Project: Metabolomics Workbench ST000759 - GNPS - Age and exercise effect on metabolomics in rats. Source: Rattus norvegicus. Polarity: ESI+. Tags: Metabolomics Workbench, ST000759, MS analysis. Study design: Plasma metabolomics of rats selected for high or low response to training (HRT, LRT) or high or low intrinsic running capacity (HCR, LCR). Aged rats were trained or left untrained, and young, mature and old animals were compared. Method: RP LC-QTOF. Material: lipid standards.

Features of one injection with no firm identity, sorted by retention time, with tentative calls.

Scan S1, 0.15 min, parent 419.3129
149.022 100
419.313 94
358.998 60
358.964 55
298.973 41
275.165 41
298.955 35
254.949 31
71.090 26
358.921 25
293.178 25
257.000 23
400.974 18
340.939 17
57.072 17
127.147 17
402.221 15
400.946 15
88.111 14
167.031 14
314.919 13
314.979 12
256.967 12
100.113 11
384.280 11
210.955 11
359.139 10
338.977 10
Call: Ion formula probably C26H43O4+. This spectrum alone may not be enough to confirm it.

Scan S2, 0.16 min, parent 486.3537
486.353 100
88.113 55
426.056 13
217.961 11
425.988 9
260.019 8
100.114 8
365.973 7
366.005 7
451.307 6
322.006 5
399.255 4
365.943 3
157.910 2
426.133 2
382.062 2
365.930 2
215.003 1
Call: Fragments with one fitting formula: 100.114 C6H14N+, 88.113 C5H14N+. No confident formula. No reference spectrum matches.

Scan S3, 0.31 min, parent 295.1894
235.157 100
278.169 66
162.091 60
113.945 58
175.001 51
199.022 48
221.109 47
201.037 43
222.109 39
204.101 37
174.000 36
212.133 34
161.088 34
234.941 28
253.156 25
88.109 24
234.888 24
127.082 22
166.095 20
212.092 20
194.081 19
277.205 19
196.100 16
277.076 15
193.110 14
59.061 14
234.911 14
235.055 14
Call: Fragments with one fitting formula: 59.061 C2H7N2+. No confident formula. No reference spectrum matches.

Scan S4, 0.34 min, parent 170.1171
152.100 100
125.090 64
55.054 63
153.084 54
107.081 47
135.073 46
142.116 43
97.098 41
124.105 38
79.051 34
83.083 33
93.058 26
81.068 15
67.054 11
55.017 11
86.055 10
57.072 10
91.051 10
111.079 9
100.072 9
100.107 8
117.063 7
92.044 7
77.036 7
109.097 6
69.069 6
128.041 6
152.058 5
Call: Fragments with one fitting formula: 69.069 C5H9+, 55.054 C4H7+, 55.017 C3H3O+. No confident formula. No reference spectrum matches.

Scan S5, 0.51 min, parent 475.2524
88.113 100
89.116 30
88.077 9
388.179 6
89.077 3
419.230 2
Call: Fragments with one fitting formula: 88.113 C5H14N+, 88.077 C4H10NO+. No confident formula. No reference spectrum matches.

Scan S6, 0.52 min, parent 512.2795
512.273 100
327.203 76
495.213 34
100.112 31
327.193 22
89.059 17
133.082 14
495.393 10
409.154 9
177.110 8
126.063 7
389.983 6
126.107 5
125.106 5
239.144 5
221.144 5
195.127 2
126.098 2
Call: Fragments with one fitting formula: 100.112 C6H14N+, 89.059 C4H9O2+. Often a marker: 89.059 (polyethylene glycol unit); isomers are possible. No confident formula. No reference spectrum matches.

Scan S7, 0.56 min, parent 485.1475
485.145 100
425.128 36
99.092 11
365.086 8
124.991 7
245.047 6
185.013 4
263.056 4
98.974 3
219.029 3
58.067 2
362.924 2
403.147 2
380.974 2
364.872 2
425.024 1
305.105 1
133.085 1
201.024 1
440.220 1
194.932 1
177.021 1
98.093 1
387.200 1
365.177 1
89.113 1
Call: Losses from the precursor: C2H4O2 to 425.128. Fragments with one fitting formula: 99.092 C5H11N2+. Formula candidates: C23H25N4O6S+, score 0.14. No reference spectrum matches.

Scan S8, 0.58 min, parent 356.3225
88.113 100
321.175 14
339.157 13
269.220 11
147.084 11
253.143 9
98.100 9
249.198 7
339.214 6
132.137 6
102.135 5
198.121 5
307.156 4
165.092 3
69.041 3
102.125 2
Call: Fragments with one fitting formula: 132.137 C7H18NO+, 88.113 C5H14N+. No confident formula. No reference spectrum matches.

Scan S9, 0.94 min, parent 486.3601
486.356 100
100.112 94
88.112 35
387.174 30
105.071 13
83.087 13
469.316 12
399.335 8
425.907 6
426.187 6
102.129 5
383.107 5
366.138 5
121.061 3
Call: Fragments with one fitting formula: 102.129 C6H16N+, 100.112 C6H14N+, 88.112 C5H14N+, 83.087 C6H11+. No confident formula. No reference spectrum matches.

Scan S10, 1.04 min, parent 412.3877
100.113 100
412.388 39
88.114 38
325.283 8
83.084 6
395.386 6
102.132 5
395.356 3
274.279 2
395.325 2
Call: Fragments with one fitting formula: 100.113 C6H14N+, 88.114 C5H14N+, 83.084 C6H11+. Formula candidates: C24H50N3O2+, score 0.34. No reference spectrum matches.

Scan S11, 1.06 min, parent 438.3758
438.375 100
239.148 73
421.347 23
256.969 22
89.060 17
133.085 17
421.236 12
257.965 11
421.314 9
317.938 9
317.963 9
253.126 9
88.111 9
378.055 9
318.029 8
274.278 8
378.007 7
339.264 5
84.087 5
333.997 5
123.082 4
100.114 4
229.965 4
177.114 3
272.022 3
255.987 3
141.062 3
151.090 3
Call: Ion formula probably C23H52NO6+. This spectrum alone may not be enough to confirm it.

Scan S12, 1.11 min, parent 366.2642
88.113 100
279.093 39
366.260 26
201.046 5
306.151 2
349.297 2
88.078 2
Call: Ion formula probably C21H36NO4+. This scan alone may not settle the call.
Annotated peaks: 88.113 C5H14N+ | 366.260 C21H36NO4+ (precursor)

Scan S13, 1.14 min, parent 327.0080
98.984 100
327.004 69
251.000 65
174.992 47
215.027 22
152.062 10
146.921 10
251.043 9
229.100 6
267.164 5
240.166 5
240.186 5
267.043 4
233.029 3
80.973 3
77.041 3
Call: No confident formula. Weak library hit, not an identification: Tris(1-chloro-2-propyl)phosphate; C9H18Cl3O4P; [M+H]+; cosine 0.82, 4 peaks.

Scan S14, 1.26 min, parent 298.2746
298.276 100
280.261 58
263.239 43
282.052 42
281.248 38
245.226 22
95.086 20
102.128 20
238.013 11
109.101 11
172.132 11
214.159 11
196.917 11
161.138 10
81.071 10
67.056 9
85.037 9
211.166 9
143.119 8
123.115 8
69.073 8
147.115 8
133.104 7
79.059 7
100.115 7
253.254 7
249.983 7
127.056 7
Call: Ion formula probably C18H36NO2+.
Annotated peaks: 81.071 C6H9+ | 95.086 C7H11+ | 109.101 C8H13+ | 172.132 C9H18NO2+ | 245.226 C18H29+ loss of 2 H2O + NH3 | 253.254 C17H33O+ loss of CH3NO | 263.239 C18H31O+ loss of H2O + NH3 | 280.261 C18H34NO+ loss of H2O | 281.248 C18H33O2+ loss of NH3 | 298.276 C18H36NO2+ (precursor)

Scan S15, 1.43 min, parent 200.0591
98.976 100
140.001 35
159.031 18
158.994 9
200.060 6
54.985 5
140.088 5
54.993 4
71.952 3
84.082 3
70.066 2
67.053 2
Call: Probably not a sample metabolite as such: calcium adduct ion, CaC7H14NO3+.

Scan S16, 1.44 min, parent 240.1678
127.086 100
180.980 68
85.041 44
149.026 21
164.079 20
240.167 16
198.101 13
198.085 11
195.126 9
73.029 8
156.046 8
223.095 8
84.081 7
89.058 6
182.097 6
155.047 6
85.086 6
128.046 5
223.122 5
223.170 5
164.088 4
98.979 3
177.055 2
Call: Fragments with one fitting formula: 84.081 C5H10N+, 73.029 C3H5O2+. No confident formula. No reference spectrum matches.

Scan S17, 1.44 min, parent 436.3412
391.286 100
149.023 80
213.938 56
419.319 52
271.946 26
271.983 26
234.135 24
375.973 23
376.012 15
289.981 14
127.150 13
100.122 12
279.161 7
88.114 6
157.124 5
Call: Ion formula probably C26H46NO4+.
Annotated peaks: 88.114 C5H14N+ | 149.023 C8H5O3+ | 279.161 C16H23O4+ | 391.286 C24H39O4+ loss of C2H7N | 419.319 C26H43O4+ loss of NH3

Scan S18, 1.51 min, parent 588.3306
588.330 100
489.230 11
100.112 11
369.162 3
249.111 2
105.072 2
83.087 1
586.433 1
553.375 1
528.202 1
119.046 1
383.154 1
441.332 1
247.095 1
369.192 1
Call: Fragments with one fitting formula: 100.112 C6H14N+, 83.087 C6H11+. No confident formula. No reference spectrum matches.

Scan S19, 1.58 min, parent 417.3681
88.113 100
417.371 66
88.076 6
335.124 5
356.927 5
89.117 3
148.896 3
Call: Fragments with one fitting formula: 88.113 C5H14N+, 88.076 C4H10NO+. Formula candidates: C23H49N2O4+, score 0.24. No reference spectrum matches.
